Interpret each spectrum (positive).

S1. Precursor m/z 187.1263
88.022[100] C3H6NS+ loss of C6H13N
187.126[51] C9H19N2S+ (precursor)
83.086[21] C6H11+ (piece *C1CCCCC1)
142.069[5] C7H12NS+ loss of C2H7N
-> Likely 3-cyclohexyl-1,1-dimethylthiourea, CN(C)C(=S)NC1CCCCC1 (C9H18N2S, [M+H]+). tR 438 s.
Chance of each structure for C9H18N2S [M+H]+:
3-cyclohexyl-1,1-dimethylthiourea, CN(C)C(=S)NC1CCCCC1 (76%)
something else (24%)

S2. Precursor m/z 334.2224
173.081[100] C8H13O4+
163.133[100] C8H19O3+
288.167[58]
316.159[49]
317.176[40]
89.060[37] C4H9O2+
317.139[36]
270.157[34]
316.196[34]
145.122[34] C8H17O2+
155.071[28] C8H11O3+
133.101[27] C10H13+
107.070[27] C4H11O3+
256.140[24]
-> Ion formula probably C16H32NO6+. tR 454 s.

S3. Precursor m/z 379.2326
155.070[100] C8H11O3+
217.107[77] C10H17O5+
173.081[59] C8H13O4+
111.044[52] C6H7O2+
89.060[48] C4H9O2+
163.133[45] C8H19O3+
361.164[43]
333.170[33]
315.159[28]
107.070[25] C4H11O3+
315.196[24]
361.202[22]
343.191[22]
119.086[22] C9H11+
-> Likely formula C18H34O8 ([M+H]+, ion C18H35O8+). tR 470 s.
Chance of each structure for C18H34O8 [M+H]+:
CCCCOCCOCCOCCOCCOC(=O)CCCCC(=O)O (20%)
bis[2-(2-ethoxyethoxy)ethyl] hexanedioate, CCOCCOCCOC(=O)CCCCC(=O)OCCOCCOCC (13%)
bis(2-butylperoxyethyl) hexanedioate, CCCCOOCCOC(=O)CCCCC(=O)OCCOOCCCC (10%)
something else (57%)

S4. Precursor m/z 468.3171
173.081[100] C8H13O4+
217.107[100] C10H17O5+
155.070[81] C8H11O3+
89.060[56] C4H9O2+
163.133[55] C8H19O3+
107.071[32] C4H11O3+
317.197[28]
145.122[24] C8H17O2+
111.044[21] C6H7O2+
101.060[18] C5H9O2+
289.164[18]
261.133[14]
129.054[13] C6H9O3+
87.044[13] C4H7O2+
-> Ion formula probably C22H46NO9+. tR 527 s.

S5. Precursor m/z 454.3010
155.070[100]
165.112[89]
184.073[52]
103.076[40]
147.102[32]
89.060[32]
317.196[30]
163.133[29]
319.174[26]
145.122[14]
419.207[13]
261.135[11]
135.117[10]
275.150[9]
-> Low-mass fragments fit 165.112 C7H17O4+, 163.133 C8H19O3+, 155.070 C8H11O3+, 147.102 C7H15O3+, 145.122 C8H17O2+, 135.117 C10H15+, 103.076 C5H11O2+, 89.060 C4H9O2+. tR 552 s.

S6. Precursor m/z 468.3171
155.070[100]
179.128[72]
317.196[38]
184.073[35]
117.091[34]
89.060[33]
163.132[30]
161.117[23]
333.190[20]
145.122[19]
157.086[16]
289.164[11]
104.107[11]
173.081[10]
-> Low-mass fragments fit 173.081 C8H13O4+, 161.117 C8H17O3+, 157.086 C8H13O3+, 155.070 C8H11O3+, 145.122 C8H17O2+, 117.091 C6H13O2+, 104.107 C5H14NO+, 89.060 C4H9O2+. Tentative formulas, best first: C22H46NO9+ (score 0.32, explains 76%). tR 579 s.

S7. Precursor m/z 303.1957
116.053[100]
303.196[92] C19H27O3+ (precursor)
100.076[75]
285.185[73] C19H25O2+ loss of H2O
104.050[66]
88.022[35]
257.190[31] C18H25O+ loss of CH2O2
159.117[27] C12H15+
105.034[26] C7H5O+
109.101[25] C8H13+
119.086[25] C9H11+
285.149[24]
121.102[24] C9H13+
243.139[23] C16H19O2+ loss of C3H8O
-> Ion formula C19H27O3+; adduct and structure open. tR 589 s.
Chance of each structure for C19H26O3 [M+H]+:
5B-Androstane-3,11,17-trione, CC12CC(=O)C3C(CCC4CC(=O)CCC43C)C1CCC2=O (13%)
something else (87%)

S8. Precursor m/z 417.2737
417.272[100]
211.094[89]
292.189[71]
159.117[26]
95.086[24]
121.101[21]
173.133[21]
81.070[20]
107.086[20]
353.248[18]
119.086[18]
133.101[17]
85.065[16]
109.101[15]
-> Low-mass fragments fit 173.133 C13H17+, 159.117 C12H15+, 133.101 C10H13+, 121.101 C9H13+, 119.086 C9H11+, 109.101 C8H13+, 107.086 C8H11+, 95.086 C7H11+, 85.065 C5H9O+, 81.070 C6H9+. tR 592 s.

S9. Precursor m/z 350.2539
140.038[100]
129.055[75] C6H9O3+
147.065[62] C6H11O4+
215.128[48]
111.044[48] C6H7O2+
101.060[36] C5H9O2+
173.081[33] C8H13O4+
171.102[32] C9H15O3+
163.133[30] C8H19O3+
89.060[26] C4H9O2+
155.070[24] C8H11O3+
145.122[24] C8H17O2+
309.183[23]
95.086[10] C7H11+
-> Likely formula C17H32O6 ([M+NH4]+, ion C17H36NO6+). A better scan would help confirm this. tR 609 s.

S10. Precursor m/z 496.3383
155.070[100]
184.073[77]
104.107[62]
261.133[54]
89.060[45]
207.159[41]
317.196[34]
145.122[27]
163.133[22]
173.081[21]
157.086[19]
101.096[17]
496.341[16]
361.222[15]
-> Low-mass fragments fit 173.081 C8H13O4+, 163.133 C8H19O3+, 157.086 C8H13O3+, 155.070 C8H11O3+, 145.122 C8H17O2+, 104.107 C5H14NO+, 101.096 C6H13O+, 89.060 C4H9O2+. tR 617 s.

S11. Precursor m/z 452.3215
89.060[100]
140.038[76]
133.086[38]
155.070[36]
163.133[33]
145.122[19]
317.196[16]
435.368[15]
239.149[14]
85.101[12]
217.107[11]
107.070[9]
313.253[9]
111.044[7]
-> Low-mass fragments fit 163.133 C8H19O3+, 155.070 C8H11O3+, 145.122 C8H17O2+, 133.086 C6H13O3+, 111.044 C6H7O2+, 107.070 C4H11O3+, 89.060 C4H9O2+, 85.101 C6H13+. tR 680 s.

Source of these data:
Source given for the study: environmental samples
Acquired on: Q Exactive
Preparation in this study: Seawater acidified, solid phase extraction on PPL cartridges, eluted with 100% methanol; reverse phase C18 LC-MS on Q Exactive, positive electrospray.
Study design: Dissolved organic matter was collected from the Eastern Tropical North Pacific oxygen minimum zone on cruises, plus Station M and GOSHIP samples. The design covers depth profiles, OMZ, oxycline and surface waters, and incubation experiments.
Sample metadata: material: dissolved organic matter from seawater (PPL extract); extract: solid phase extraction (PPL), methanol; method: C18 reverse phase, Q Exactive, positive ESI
Project: Lab ETNP 2017 and 2018
Accession: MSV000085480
